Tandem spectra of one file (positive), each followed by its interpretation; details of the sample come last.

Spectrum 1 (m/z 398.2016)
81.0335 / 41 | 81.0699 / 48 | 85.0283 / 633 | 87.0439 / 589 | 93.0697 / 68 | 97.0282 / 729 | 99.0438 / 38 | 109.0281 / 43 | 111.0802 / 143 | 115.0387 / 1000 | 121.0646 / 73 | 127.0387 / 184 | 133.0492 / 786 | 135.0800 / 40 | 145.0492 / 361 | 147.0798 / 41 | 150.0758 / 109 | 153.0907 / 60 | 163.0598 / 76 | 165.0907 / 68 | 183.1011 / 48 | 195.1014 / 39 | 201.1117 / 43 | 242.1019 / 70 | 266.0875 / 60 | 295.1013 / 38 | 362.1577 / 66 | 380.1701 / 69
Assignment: Tentatively C=C(C)CCOC1OC(COC2OCC(O)C(O)C2O)C(O)C(O)C1O or a related isomer (C16H28O10, [M+NH4]+). Class: Fatty Acyls. tR 1.6 min.
Annotated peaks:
m/z 81.0335 C5H5O+
m/z 81.0699 C6H9+
m/z 85.0283 C4H5O2+
m/z 87.0439 C4H7O2+
m/z 93.0697 C7H9+
m/z 97.0282 C5H5O2+
m/z 109.0281 C6H5O2+
m/z 111.0802 C7H11O+
m/z 115.0387 C5H7O3+
m/z 121.0646 C8H9O+
m/z 127.0387 C6H7O3+
m/z 133.0492 C5H9O4+
m/z 135.0800 C9H11O+
m/z 145.0492 C6H9O4+
m/z 147.0798 C10H11O+
m/z 150.0758 C5H12NO4+
m/z 153.0907 C9H13O2+
m/z 163.0598 C6H11O5+
m/z 165.0907 C10H13O2+
m/z 183.1011 C10H15O3+
m/z 201.1117 C10H17O4+
m/z 266.0875 C9H16NO8+
Candidates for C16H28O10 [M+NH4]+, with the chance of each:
0.08 C=C(C)CCOC1OC(COC2OCC(O)C(O)C2O)C(O)C(O)C1O
0.05 C=C(C)CCOC1OC(COC2OC(CO)C(O)C2O)C(O)C(O)C1O
0.05 CCC=CCOC1OC(COC2OCC(O)C(O)C2O)C(O)C(O)C1O
0.82 none of these

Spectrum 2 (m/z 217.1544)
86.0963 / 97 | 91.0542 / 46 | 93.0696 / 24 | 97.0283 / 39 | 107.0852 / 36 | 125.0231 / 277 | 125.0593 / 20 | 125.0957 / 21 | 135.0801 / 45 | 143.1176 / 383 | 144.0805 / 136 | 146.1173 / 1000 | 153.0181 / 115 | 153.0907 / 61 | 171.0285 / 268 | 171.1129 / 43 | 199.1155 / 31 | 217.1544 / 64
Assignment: C10H21N2O3+; most likely C10H20N2O3 as [M+H]+. No structure assigned. Class: Carboxylic acids and derivatives. A better scan would help confirm this. tR 1.6 min.
Annotated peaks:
m/z 86.0963 C5H12N+
m/z 91.0542 C7H7+
m/z 135.0801 C9H11O+ (CH10N2O2 lost)
m/z 143.1176 C7H15N2O+ (C3H6O2 lost)
m/z 146.1173 C7H16NO2+ (C3H5NO lost)
m/z 153.0907 C9H13O2+ (CH8N2O lost)
m/z 171.1129 C8H15N2O2+ (C2H6O lost)
m/z 217.1544 precursor
Candidates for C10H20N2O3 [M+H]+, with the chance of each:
0.15 2-amino-5-oxo-5-(pentylamino)pentanoic acid, CCCCCNC(=O)CCC(N)C(=O)O
0.05 2-amino-5-(2-methylbutylamino)-5-oxopentanoic acid, CCC(C)CNC(=O)CCC(N)C(=O)O (in silico)
0.04 CC(C)CCNC(=O)CCC(N)C(=O)O (in silico)
0.76 none of these

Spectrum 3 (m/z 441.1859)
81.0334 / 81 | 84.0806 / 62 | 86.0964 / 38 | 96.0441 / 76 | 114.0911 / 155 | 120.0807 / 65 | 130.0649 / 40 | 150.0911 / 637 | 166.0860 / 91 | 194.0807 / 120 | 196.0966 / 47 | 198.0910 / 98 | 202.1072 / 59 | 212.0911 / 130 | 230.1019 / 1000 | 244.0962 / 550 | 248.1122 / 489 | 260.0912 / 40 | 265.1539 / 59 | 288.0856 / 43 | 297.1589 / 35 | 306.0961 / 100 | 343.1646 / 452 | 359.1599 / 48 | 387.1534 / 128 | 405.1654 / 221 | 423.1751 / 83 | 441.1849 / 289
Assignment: C20H29N2O9+; most likely C20H28N2O9 as [M+H]+. No structure assigned. Class: Carboxylic acids and derivatives. tR 1.7 min.
Annotated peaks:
m/z 81.0334 C5H5O+
m/z 84.0806 C5H10N+
m/z 96.0441 C5H6NO+
m/z 114.0911 C6H12NO+
m/z 120.0807 C8H10N+
m/z 150.0911 C9H12NO+
m/z 166.0860 C9H12NO2+
m/z 194.0807 C10H12NO3+
m/z 196.0966 C10H14NO3+
m/z 198.0910 C13H12NO+
m/z 202.1072 C9H16NO4+
m/z 212.0911 C10H14NO4+
m/z 230.1019 C10H16NO5+
m/z 244.0962 C14H14NO3+
m/z 248.1122 C10H18NO6+
m/z 265.1539 C14H21N2O3+
m/z 306.0961 C15H16NO6+
m/z 343.1646 C19H23N2O4+ (CH6O5 lost)
m/z 359.1599 C19H23N2O5+ (CH6O4 lost)
m/z 387.1534 C20H23N2O6+ (3 H2O lost)
m/z 405.1654 C20H25N2O7+ (2 H2O lost)
m/z 423.1751 C20H27N2O8+ (H2O lost)
m/z 441.1849 precursor

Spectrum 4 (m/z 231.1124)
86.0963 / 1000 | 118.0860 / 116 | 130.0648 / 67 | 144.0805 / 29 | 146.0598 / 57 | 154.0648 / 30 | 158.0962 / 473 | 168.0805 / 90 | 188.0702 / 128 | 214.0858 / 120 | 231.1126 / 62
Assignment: [M+H]+ of C13H14N2O2, probably Tetrahydroharman-3-carboxylic acid, CC1NC(C(=O)O)Cc2c1[nH]c1ccccc21. tR 1.8 min.

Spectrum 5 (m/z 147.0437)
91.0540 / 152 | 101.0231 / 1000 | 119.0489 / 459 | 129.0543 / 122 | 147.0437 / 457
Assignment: Ion formula C9H7O2+; adduct and structure open. Much of the strong signal is not assigned to this ion. tR 1.8 min.

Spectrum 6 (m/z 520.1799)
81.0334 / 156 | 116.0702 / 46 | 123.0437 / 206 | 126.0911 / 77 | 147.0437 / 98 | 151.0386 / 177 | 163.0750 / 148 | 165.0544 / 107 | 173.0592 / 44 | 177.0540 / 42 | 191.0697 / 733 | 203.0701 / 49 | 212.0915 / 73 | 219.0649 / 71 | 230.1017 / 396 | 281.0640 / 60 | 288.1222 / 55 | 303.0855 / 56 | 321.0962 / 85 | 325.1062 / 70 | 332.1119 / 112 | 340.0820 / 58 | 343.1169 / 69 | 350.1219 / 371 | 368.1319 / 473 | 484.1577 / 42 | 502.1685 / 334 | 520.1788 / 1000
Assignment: C25H30NO11+; most likely C25H29NO11 as [M+H]+. No structure assigned. tR 2.0 min.
Annotated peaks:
m/z 81.0334 C5H5O+
m/z 116.0702 C5H10NO2+
m/z 123.0437 C7H7O2+
m/z 126.0911 C7H12NO+
m/z 147.0437 C9H7O2+
m/z 151.0386 C8H7O3+
m/z 163.0750 C10H11O2+
m/z 165.0544 C9H9O3+
m/z 173.0592 C11H9O2+
m/z 177.0540 C10H9O3+
m/z 191.0697 C11H11O3+
m/z 203.0701 C12H11O3+
m/z 212.0915 C10H14NO4+
m/z 219.0649 C12H11O4+
m/z 230.1017 C10H16NO5+
m/z 281.0640 C13H13O7+
m/z 288.1222 C16H18NO4+
m/z 303.0855 C16H15O6+
m/z 321.0962 C16H17O7+
m/z 325.1062 C19H17O5+
m/z 332.1119 C17H18NO6+
m/z 340.0820 C18H14NO6+
m/z 343.1169 C19H19O6+
m/z 350.1219 C17H20NO7+
m/z 484.1577 C25H26NO9+ (2 H2O lost)
m/z 502.1685 C25H28NO10+ (H2O lost)
m/z 520.1788 precursor

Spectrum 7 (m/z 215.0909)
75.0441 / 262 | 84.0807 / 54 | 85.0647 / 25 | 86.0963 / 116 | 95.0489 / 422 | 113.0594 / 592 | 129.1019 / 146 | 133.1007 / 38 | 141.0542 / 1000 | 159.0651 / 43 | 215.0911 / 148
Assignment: Low-mass fragments fit 141.0542 C7H9O3+, 113.0594 C6H9O2+, 95.0489 C6H7O+, 84.0807 C5H10N+, 75.0441 C3H7O2+. tR 2.0 min.

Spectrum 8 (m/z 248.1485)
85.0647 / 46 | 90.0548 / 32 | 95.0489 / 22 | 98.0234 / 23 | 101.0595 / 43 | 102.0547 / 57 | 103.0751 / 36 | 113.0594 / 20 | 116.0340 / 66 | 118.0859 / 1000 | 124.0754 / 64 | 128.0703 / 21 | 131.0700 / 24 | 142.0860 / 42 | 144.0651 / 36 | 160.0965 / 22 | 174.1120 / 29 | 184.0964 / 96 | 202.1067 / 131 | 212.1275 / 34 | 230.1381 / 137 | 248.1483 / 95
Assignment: [M+H]+ of C11H21NO5, probably CCOC(=O)CCNC(=O)C(O)C(C)(C)CO. Class: Carboxylic acids and derivatives. tR 2.0 min.
Annotated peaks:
m/z 85.0647 C5H9O+
m/z 101.0595 C5H9O2+
m/z 102.0547 C4H8NO2+
m/z 116.0340 C4H6NO3+
m/z 118.0859 C5H12NO2+
m/z 124.0754 C7H10NO+
m/z 142.0860 C7H12NO2+
m/z 184.0964 C9H14NO3+ (C2H8O2 lost)
m/z 202.1067 C9H16NO4+ (C2H6O lost)
m/z 230.1381 C11H20NO4+ (H2O lost)
m/z 248.1483 precursor
Candidates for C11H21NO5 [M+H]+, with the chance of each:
0.74 CCOC(=O)CCNC(=O)C(O)C(C)(C)CO
0.26 none of these

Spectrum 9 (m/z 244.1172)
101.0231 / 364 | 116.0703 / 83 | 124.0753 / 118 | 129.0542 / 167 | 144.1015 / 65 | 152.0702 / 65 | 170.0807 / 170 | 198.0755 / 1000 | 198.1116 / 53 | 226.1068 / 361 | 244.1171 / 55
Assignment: Tentatively 1-(4-ethoxy-4-oxobutanoyl)pyrrolidine-2-carboxylic acid, CCOC(=O)CCC(=O)N1CCCC1C(=O)O (C11H17NO5, [M+H]+). Class: Carboxylic acids and derivatives. tR 2.0 min.
Annotated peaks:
m/z 101.0231 C4H5O3+
m/z 116.0703 C5H10NO2+
m/z 124.0753 C7H10NO+
m/z 129.0542 C6H9O3+
m/z 144.1015 C7H14NO2+
m/z 152.0702 C8H10NO2+ (C3H8O3 lost)
m/z 170.0807 C8H12NO3+ (C3H6O2 lost)
m/z 198.0755 C9H12NO4+ (C2H6O lost)
m/z 198.1116 C10H16NO3+ (CH2O2 lost)
m/z 226.1068 C11H16NO4+ (H2O lost)
m/z 244.1171 precursor
Candidates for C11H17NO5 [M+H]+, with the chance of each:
0.61 1-(4-ethoxy-4-oxobutanoyl)pyrrolidine-2-carboxylic acid, CCOC(=O)CCC(=O)N1CCCC1C(=O)O
0.06 4-(2-ethoxycarbonylpyrrolidin-1-yl)-4-oxobutanoic acid, CCOC(=O)C1CCCN1C(=O)CCC(=O)O
0.33 none of these

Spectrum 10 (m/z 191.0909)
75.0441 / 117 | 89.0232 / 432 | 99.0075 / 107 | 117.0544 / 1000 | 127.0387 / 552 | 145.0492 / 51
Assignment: [M+H]+ of C8H14O5, probably CCOC(=O)CC(O)C(=O)OCC. tR 2.2 min.
Annotated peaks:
m/z 75.0441 C3H7O2+
m/z 89.0232 C3H5O3+
m/z 99.0075 C4H3O3+ (C4H12O2 lost)
m/z 117.0544 C5H9O3+ (C3H6O2 lost)
m/z 127.0387 C6H7O3+ (C2H8O2 lost)
m/z 145.0492 C6H9O4+ (C2H6O lost)
Candidates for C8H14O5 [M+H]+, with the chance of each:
0.74 CCOC(=O)CC(O)C(=O)OCC
0.04 1-O-ethyl 4-O-methyl 2-hydroxy-2-methylbutanedioate, CCOC(=O)C(C)(O)CC(=O)OC
0.22 none of these

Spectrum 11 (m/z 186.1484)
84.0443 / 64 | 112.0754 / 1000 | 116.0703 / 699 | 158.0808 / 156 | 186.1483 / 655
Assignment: C10H20NO2+; most likely C10H19NO2 as [M+H]+. No structure assigned. tR 2.2 min.
Annotated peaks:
m/z 84.0443 C4H6NO+
m/z 112.0754 C6H10NO+ (C4H10O lost)
m/z 116.0703 C5H10NO2+ (C5H10 lost)
m/z 186.1483 precursor

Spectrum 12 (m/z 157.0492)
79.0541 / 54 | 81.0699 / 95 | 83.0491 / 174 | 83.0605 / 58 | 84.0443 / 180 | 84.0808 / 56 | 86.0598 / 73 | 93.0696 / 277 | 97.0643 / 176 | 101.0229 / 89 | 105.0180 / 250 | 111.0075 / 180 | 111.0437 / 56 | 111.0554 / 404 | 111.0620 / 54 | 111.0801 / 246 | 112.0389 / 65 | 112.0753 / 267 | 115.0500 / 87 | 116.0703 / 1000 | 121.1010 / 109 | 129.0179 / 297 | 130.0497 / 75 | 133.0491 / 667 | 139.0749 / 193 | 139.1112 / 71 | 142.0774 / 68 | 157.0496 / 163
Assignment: Tentative composition C7H9O4+. tR 2.2 min.

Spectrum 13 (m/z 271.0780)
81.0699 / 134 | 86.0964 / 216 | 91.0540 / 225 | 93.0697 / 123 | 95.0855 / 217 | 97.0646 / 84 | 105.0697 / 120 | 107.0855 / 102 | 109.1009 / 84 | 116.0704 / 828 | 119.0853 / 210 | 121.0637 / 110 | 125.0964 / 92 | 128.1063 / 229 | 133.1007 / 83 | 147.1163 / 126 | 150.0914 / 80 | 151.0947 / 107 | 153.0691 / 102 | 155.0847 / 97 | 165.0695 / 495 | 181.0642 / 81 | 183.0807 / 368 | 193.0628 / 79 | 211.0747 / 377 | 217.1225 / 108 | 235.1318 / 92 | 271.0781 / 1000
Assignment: Low-mass fragments fit 155.0847 C12H11+, 133.1007 C10H13+, 119.0853 C9H11+, 116.0704 C5H10NO2+, 107.0855 C8H11+, 105.0697 C8H9+, 97.0646 C6H9O+, 93.0697 C7H9+, 91.0540 C7H7+, 81.0699 C6H9+. Often a marker: 91.0540 (benzyl or tropylium); isomers are possible. tR 2.3 min.

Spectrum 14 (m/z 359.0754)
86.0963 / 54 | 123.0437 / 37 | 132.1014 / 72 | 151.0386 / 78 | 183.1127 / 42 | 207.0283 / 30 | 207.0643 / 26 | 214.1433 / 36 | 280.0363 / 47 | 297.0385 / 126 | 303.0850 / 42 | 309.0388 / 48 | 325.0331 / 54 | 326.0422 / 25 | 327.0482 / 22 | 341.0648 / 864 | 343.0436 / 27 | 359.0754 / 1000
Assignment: C18H15O8+; most likely C18H14O8 as [M+H]+. No structure assigned. tR 2.3 min.
Annotated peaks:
m/z 123.0437 C7H7O2+
m/z 151.0386 C8H7O3+
m/z 297.0385 C16H9O6+ (C2H6O2 lost)
m/z 303.0850 C16H15O6+ (C2O2 lost)
m/z 309.0388 C17H9O6+ (CH6O2 lost)
m/z 325.0331 C17H9O7+ (CH6O lost)
m/z 341.0648 C18H13O7+ (H2O lost)
m/z 359.0754 precursor

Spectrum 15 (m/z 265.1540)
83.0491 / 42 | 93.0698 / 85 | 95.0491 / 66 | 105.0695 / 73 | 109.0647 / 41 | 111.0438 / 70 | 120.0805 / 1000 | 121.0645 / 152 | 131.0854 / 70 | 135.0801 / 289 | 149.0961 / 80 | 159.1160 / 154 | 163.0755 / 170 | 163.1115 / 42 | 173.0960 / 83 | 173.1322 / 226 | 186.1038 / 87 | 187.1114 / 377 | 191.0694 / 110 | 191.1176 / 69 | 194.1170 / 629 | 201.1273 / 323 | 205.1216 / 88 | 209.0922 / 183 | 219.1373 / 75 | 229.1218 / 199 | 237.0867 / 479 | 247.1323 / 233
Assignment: C14H21N2O3+; most likely C14H20N2O3 as [M+H]+. No structure assigned. Class: Carboxylic acids and derivatives. tR 2.3 min.
Annotated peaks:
m/z 83.0491 C5H7O+
m/z 93.0698 C7H9+
m/z 95.0491 C6H7O+
m/z 105.0695 C8H9+
m/z 109.0647 C7H9O+
m/z 111.0438 C6H7O2+
m/z 120.0805 C8H10N+
m/z 121.0645 C8H9O+
m/z 131.0854 C10H11+
m/z 135.0801 C9H11O+
m/z 149.0961 C10H13O+
m/z 159.1160 C12H15+
m/z 163.0755 C10H11O2+
m/z 163.1115 C11H15O+
m/z 173.0960 C12H13O+ (C2H8N2O2 lost)
m/z 173.1322 C13H17+ (CH4N2O3 lost)
m/z 187.1114 C13H15O+ (CH6N2O2 lost)
m/z 191.0694 C11H11O3+ (C3H10N2 lost)
m/z 191.1176 C11H15N2O+ (C3H6O2 lost)
m/z 194.1170 C11H16NO2+ (C3H5NO lost)
m/z 205.1216 C13H17O2+ (CH4N2O lost)
m/z 209.0922 C10H13N2O3+ (C4H8 lost)

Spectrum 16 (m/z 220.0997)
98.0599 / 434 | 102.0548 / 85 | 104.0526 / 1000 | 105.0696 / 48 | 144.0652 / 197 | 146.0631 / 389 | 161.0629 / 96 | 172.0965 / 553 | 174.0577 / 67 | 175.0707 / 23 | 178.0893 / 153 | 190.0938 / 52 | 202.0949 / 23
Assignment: [M+H]+ of C9H17NO3S, probably ethyl 2-acetamido-4-methylsulfanylbutanoate, CCOC(=O)C(CCSC)NC(C)=O. Class: Carboxylic acids and derivatives. tR 2.4 min.
Annotated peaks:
m/z 98.0599 C5H8NO+
m/z 102.0548 C4H8NO2+
m/z 104.0526 C4H10NS+
m/z 105.0696 C8H9+
m/z 144.0652 C6H10NO3+ (C3H8S lost)
m/z 146.0631 C6H12NOS+ (C3H6O2 lost)
m/z 161.0629 C7H13O2S+ (C2H5NO lost)
m/z 172.0965 C8H14NO3+ (CH4S lost)
m/z 174.0577 C7H12NO2S+ (C2H6O lost)
m/z 178.0893 C7H16NO2S+ (C2H2O lost)
Candidates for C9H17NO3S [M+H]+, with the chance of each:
0.71 ethyl 2-acetamido-4-methylsulfanylbutanoate, CCOC(=O)C(CCSC)NC(C)=O
0.29 none of these

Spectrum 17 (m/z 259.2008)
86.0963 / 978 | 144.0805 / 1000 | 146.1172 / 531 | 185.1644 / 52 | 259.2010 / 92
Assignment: Tentative composition C13H27N2O3+. Class: Carboxylic acids and derivatives. tR 2.4 min.
Annotated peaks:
m/z 86.0963 C5H12N+
m/z 146.1172 C7H16NO2+
m/z 185.1644 C10H21N2O+ (C3H6O2 lost)
m/z 259.2010 precursor

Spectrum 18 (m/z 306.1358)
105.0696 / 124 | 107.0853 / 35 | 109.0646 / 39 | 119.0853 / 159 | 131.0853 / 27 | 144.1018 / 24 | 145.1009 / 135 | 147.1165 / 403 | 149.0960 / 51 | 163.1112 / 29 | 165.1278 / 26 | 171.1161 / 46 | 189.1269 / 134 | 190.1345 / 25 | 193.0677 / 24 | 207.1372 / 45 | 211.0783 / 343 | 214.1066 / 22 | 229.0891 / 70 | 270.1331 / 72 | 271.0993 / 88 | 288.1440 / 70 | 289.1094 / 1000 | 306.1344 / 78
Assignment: Neutral losses: NH3 to 289.1094. Low-mass fragments fit 149.0960 C10H13O+, 147.1165 C11H15+, 145.1009 C11H13+, 119.0853 C9H11+, 105.0696 C8H9+. Tentative formulas, best first: C13H24NO5S+ (82% of fragment height). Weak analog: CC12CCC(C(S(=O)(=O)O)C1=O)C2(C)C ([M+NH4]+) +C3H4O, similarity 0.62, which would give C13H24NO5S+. tR 2.4 min.

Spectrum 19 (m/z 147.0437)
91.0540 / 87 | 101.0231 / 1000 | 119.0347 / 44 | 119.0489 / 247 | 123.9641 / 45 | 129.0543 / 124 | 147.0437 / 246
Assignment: Ion formula C9H7O2+; adduct and structure open. Much of the strong signal is not assigned to this ion. tR 2.5 min.

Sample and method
Acquired on: Q Exactive
Method: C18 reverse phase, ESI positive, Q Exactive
Material: wine stain extract
Extract: methanol-water (1:1)
Run type: standard
Study: phase2 1000 teeth
